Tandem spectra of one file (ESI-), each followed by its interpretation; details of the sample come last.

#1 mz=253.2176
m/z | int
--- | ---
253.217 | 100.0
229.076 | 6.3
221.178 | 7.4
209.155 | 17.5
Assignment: Ion C16H29O2-, likely [M-H]- of C16H30O2; structure open. Confidence 0.78. It comes off at 7.0 min. Collision energy 77.
Assigned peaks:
  209.155 C13H21O2- (loss of C3H8)
  253.217 C16H29O2- precursor

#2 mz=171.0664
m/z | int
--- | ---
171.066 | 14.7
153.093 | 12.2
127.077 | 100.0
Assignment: Ion C8H11O4-, likely [M-H]- of C8H12O4; structure open. This scan alone may not settle the call. Confidence 0.81. The spectrum may be mixed. It comes off at 7.0 min. Collision energy 77.
Assigned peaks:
  127.077 C7H11O2- (loss of CO2)
  171.066 C8H11O4- precursor
Structure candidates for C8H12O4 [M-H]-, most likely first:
  31% 1,4-Cyclohexanedicarboxylic acid, O=C(O)C1CCC(C(=O)O)CC1
  69% something else

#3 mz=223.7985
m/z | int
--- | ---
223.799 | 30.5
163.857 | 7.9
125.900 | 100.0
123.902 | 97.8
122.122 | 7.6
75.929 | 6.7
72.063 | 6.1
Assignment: Reads as inorganic or metal-containing ion. Confidence 0.65. It comes off at 7.0 min. Collision energy 77.

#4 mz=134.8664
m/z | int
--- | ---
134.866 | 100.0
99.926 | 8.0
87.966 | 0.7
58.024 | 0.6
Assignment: Reads as inorganic or metal-containing ion. This scan alone may not settle the call. Confidence 0.78. The spectrum may be mixed. It comes off at 7.0 min. Collision energy 77.

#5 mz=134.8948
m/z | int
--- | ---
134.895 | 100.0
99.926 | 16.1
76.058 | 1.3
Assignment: Reads as inorganic or metal-containing ion. This scan alone may not settle the call. Confidence 0.78. The spectrum may be mixed. It comes off at 7.0 min. Collision energy 77.

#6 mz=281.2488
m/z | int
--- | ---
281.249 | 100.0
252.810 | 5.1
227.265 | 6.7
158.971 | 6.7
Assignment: Composition C18H33O2-; not identified further. It comes off at 7.0 min. Collision energy 77.

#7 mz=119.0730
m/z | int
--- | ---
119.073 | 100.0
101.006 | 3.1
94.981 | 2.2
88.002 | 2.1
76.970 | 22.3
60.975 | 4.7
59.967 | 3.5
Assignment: Reads as inorganic or metal-containing ion. Confidence 0.80. It comes off at 7.0 min. Collision energy 77.

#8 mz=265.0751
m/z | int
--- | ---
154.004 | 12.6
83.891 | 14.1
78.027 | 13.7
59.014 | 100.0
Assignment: Ion formula probably C10H17O6S-. Confidence 0.52. It comes off at 7.1 min. Collision energy 77.
Assigned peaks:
  59.014 C2H3O2-

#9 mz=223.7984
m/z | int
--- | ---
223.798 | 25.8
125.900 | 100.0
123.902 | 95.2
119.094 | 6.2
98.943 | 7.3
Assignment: Reads as inorganic or metal-containing ion. Confidence 0.65. It comes off at 7.1 min. Collision energy 77.

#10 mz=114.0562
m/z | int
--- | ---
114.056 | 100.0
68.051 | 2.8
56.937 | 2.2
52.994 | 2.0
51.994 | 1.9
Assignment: Composition C5H8NO2-; not identified further. It comes off at 7.1 min. Collision energy 77.

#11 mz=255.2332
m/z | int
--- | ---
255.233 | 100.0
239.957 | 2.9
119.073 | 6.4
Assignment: Composition C16H31O2-; not identified further. This scan alone may not settle the call. It comes off at 7.1 min. Collision energy 77.

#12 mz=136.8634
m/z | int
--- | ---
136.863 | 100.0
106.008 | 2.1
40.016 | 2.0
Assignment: Reads as inorganic or metal-containing ion. This scan alone may not settle the call. Confidence 0.77. The spectrum may be mixed. It comes off at 7.1 min. Collision energy 77.

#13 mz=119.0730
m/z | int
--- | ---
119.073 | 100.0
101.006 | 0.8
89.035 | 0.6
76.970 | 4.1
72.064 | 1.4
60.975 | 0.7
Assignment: Reads as inorganic or metal-containing ion. This scan alone may not settle the call. Confidence 0.78. It comes off at 7.1 min. Collision energy 77.

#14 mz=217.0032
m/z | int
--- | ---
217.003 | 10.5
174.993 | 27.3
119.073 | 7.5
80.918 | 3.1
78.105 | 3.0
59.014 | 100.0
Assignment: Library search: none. Formula candidates: C4H11O6P2- 0.17. Neutral losses: C2H2O to 174.993. It comes off at 7.1 min. Collision energy 77.

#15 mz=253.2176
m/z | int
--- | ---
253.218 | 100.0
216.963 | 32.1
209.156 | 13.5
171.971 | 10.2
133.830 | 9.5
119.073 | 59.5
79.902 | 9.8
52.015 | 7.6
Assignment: Ion formula probably C16H29O2-. The spectrum may be mixed. It comes off at 7.1 min. Collision energy 77.

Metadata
Sample origin: Escherichia coli
MS platform: Thermo Orbitrap Exploris 240
This injection: dose: 4x MIC; time: 0 h; material: bacterial cell pellet; strain: clinical isolate
Study: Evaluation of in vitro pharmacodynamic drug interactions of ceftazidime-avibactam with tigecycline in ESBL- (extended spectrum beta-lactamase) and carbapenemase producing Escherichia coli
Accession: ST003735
